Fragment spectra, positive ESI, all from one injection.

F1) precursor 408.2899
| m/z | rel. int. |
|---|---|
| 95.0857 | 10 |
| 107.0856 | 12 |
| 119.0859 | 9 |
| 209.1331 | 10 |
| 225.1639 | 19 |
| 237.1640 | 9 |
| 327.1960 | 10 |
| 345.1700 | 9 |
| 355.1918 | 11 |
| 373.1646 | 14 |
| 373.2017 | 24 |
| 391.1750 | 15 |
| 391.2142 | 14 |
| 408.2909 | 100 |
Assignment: Small ions: 119.0859 C9H11+, 107.0856 C8H11+, 95.0857 C7H11+. No confident formula. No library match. Retention time: 7.9 min.

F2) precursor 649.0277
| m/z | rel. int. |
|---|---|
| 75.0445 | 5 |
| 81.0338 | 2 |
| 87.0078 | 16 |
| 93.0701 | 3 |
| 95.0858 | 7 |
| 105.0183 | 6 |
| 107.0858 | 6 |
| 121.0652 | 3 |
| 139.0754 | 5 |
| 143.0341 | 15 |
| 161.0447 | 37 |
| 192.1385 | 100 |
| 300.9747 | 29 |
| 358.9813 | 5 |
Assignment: Small ions: 161.0447 C6H9O5+, 143.0341 C6H7O4+, 107.0858 C8H11+, 105.0183 C3H5O4+, 95.0858 C7H11+, 87.0078 C3H3O3+. No confident formula. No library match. Retention time: 7.9 min.

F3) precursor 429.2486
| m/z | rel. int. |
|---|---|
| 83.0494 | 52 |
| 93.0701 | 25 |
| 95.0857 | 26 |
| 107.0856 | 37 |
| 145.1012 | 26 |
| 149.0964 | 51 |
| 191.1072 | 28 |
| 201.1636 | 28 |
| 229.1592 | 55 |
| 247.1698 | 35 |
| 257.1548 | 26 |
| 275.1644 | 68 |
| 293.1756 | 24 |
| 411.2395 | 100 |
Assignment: Ion C22H37O8+, likely [M+H]+ of C22H36O8; structure open. Retention time: 7.9 min.
Peak assignments: m/z 83.0494 C5H7O+; m/z 93.0701 C7H9+; m/z 95.0857 C7H11+; m/z 107.0856 C8H11+; m/z 149.0964 C10H13O+; m/z 191.1072 C12H15O2+; m/z 201.1636 C15H21+; m/z 229.1592 C16H21O+; m/z 247.1698 C16H23O2+; m/z 293.1756 C17H25O4+

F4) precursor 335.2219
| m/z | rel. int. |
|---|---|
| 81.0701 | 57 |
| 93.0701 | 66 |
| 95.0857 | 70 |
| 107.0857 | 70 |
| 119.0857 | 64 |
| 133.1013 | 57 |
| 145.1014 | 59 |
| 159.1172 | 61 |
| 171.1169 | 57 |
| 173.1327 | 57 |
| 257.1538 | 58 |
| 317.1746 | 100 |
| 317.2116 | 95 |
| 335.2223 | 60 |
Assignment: Ion formula C20H31O4+; adduct and structure open. Retention time: 7.9 min.
Peak assignments: m/z 81.0701 C6H9+; m/z 93.0701 C7H9+; m/z 95.0857 C7H11+; m/z 107.0857 C8H11+; m/z 119.0857 C9H11+; m/z 159.1172 C12H15+; m/z 171.1169 C13H15+; m/z 173.1327 C13H17+; m/z 257.1538 C17H21O2+ (loss of C3H10O2); m/z 317.2116 C20H29O3+ (loss of H2O); m/z 335.2223 precursor

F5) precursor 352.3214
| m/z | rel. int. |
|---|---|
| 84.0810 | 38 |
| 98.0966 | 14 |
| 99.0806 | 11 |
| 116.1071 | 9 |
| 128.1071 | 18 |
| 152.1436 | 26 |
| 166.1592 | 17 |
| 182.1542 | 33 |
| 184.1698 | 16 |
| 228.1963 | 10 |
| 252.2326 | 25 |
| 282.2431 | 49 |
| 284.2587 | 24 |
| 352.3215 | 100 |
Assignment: Ion formula probably C22H42NO2+. Retention time: 8.0 min.
Peak assignments: m/z 84.0810 C5H10N+; m/z 98.0966 C6H12N+; m/z 99.0806 C6H11O+; m/z 116.1071 C6H14NO+; m/z 128.1071 C7H14NO+; m/z 152.1436 C10H18N+; m/z 166.1592 C11H20N+; m/z 182.1542 C11H20NO+; m/z 184.1698 C11H22NO+; m/z 228.1963 C13H26NO2+; m/z 252.2326 C16H30NO+; m/z 282.2431 C17H32NO2+ (loss of C5H10); m/z 284.2587 C17H34NO2+ (loss of C5H8); m/z 352.3215 precursor

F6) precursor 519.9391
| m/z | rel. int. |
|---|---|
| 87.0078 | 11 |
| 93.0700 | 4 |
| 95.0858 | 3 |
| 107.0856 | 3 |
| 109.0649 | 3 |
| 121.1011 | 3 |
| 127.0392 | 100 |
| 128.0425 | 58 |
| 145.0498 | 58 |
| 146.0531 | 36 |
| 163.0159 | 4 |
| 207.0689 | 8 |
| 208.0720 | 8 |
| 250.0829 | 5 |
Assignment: Small ions: 145.0498 C6H9O4+, 127.0392 C6H7O3+, 87.0078 C3H3O3+. No confident formula. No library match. Retention time: 8.0 min.

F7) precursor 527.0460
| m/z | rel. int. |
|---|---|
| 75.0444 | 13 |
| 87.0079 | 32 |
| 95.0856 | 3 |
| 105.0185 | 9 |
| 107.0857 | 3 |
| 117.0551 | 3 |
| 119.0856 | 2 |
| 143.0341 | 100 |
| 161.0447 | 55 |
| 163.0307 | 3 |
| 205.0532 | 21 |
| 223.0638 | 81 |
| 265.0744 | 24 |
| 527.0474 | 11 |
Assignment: Small ions: 161.0447 C6H9O5+, 143.0341 C6H7O4+, 105.0185 C3H5O4+, 87.0079 C3H3O3+, 75.0444 C3H7O2+. Ranked ion formulas (unconfirmed): C16H21N2O14P2+ 0.34. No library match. Retention time: 8.0 min.

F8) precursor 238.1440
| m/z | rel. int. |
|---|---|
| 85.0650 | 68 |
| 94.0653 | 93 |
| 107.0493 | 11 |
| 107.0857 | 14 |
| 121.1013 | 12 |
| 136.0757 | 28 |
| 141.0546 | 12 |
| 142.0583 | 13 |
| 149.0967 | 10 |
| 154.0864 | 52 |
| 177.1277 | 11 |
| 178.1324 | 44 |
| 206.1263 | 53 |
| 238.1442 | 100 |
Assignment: Ion formula C13H20NO3+; adduct and structure open. This scan alone may not settle the call. Retention time: 8.1 min.
Peak assignments: m/z 85.0650 C5H9O+; m/z 94.0653 C6H8N+; m/z 107.0493 C7H7O+; m/z 107.0857 C8H11+; m/z 121.1013 C9H13+; m/z 136.0757 C8H10NO+; m/z 141.0546 C7H9O3+ (loss of C6H11N); m/z 149.0967 C10H13O+ (loss of C3H7NO2); m/z 154.0864 C8H12NO2+ (loss of C5H8O); m/z 177.1277 C12H17O+ (loss of CH3NO2); m/z 238.1442 precursor

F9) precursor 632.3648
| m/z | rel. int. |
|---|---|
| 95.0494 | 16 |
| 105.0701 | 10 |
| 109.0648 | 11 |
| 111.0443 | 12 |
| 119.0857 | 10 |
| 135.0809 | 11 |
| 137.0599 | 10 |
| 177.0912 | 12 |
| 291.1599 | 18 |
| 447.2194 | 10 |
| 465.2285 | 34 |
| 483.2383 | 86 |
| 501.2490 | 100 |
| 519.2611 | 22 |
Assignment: Small ions: 137.0599 C8H9O2+, 135.0809 C9H11O+, 119.0857 C9H11+, 111.0443 C6H7O2+, 109.0648 C7H9O+, 105.0701 C8H9+, 95.0494 C6H7O+. No confident formula. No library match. Retention time: 8.2 min.

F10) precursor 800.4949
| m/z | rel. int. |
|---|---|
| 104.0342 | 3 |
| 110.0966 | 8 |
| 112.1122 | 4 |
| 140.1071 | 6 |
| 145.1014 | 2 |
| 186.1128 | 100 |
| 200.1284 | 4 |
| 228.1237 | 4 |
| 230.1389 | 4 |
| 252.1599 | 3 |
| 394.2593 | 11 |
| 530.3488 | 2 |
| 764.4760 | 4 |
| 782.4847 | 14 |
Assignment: Ion formula probably C45H70NO11+. Retention time: 8.2 min.
Peak assignments: m/z 110.0966 C7H12N+; m/z 140.1071 C8H14NO+; m/z 186.1128 C9H16NO3+; m/z 394.2593 C22H36NO5+; m/z 782.4847 C45H68NO10+ (loss of H2O)

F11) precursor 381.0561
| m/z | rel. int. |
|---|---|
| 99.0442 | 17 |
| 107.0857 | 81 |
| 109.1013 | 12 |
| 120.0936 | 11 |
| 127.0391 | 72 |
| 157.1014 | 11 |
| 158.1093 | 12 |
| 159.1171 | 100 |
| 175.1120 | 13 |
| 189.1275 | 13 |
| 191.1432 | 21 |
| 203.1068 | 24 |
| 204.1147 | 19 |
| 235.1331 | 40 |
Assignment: Small ions: 159.1171 C12H15+, 157.1014 C12H13+, 127.0391 C6H7O3+, 109.1013 C8H13+, 107.0857 C8H11+, 99.0442 C5H7O2+. Ranked ion formulas (unconfirmed): C15H18BrN4O3+ 0.09. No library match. Retention time: 8.2 min.

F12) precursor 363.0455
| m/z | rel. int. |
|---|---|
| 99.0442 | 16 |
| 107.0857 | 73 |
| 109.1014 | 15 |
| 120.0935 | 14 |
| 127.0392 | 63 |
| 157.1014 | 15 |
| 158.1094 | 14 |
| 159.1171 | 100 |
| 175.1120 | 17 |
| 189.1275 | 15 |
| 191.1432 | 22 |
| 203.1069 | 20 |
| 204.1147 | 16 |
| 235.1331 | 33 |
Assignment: Small ions: 159.1171 C12H15+, 157.1014 C12H13+, 127.0392 C6H7O3+, 109.1014 C8H13+, 107.0857 C8H11+, 99.0442 C5H7O2+. Ranked ion formulas (unconfirmed): C18H16ClO4S+ 0.10. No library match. Retention time: 8.2 min.

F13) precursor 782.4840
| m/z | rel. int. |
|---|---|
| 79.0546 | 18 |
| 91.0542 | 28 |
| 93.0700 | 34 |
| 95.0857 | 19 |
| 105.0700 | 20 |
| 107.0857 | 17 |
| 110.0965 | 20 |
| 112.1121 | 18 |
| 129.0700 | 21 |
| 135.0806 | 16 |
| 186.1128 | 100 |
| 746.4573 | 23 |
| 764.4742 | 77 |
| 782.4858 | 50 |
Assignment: Neutral losses: H2O to 764.4742. Small ions: 135.0806 C9H11O+, 129.0700 C10H9+, 112.1121 C7H14N+, 110.0965 C7H12N+, 107.0857 C8H11+, 105.0700 C8H9+, 95.0857 C7H11+, 93.0700 C7H9+, 91.0542 C7H7+, 79.0546 C6H7+. Possible markers: 91.0542 (benzyl or tropylium). No confident formula. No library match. Retention time: 8.3 min.

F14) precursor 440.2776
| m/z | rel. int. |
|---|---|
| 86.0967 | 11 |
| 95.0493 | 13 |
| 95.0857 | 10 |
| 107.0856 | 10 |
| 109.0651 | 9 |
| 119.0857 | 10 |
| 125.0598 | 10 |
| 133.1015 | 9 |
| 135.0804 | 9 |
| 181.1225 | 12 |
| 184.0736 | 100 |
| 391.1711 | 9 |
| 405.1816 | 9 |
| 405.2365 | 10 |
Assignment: Ion C20H43NO7P+, likely [M+H]+ of C20H42NO7P; structure open. This scan alone may not settle the call. Retention time: 8.4 min.
Peak assignments: m/z 86.0967 C5H12N+; m/z 95.0493 C6H7O+; m/z 95.0857 C7H11+; m/z 107.0856 C8H11+; m/z 109.0651 C7H9O+; m/z 119.0857 C9H11+; m/z 125.0598 C7H9O2+; m/z 135.0804 C9H11O+; m/z 181.1225 C11H17O2+; m/z 184.0736 C5H15NO4P+

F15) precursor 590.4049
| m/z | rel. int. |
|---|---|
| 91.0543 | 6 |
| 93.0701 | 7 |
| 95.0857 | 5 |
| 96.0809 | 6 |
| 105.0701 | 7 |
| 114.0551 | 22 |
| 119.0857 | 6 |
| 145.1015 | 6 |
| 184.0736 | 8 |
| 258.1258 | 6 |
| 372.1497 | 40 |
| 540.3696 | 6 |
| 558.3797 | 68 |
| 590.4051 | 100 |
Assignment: Ion C34H56NO7+, likely [M+H]+ of C34H55NO7; structure open. Retention time: 8.5 min.
Peak assignments: m/z 91.0543 C7H7+; m/z 93.0701 C7H9+; m/z 95.0857 C7H11+; m/z 96.0809 C6H10N+; m/z 105.0701 C8H9+; m/z 114.0551 C5H8NO2+; m/z 119.0857 C9H11+; m/z 184.0736 C9H12O4+•; m/z 540.3696 C33H50NO5+ (loss of CH6O2); m/z 558.3797 C33H52NO6+ (loss of CH4O); m/z 590.4051 precursor

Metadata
Source given for the study: Ocean Environmental Samples
Mass spectrometer: Q Exactive
Method: Q Exactive LC-MS
Project: 220420 PlumesBlooms EnvMetabOrbi
Keywords: Ocean
Repository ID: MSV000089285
